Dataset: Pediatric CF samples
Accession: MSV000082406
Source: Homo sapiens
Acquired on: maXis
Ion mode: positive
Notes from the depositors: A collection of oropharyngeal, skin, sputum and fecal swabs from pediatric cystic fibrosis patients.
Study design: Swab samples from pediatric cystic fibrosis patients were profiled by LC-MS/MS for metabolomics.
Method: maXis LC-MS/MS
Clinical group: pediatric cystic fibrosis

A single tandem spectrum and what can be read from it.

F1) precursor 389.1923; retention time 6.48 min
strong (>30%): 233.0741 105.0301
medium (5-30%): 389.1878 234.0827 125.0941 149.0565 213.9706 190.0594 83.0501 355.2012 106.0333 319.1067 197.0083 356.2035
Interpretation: Tentative composition C20H30NaO6+. Some main peaks are unassigned, so the spectrum may be mixed.
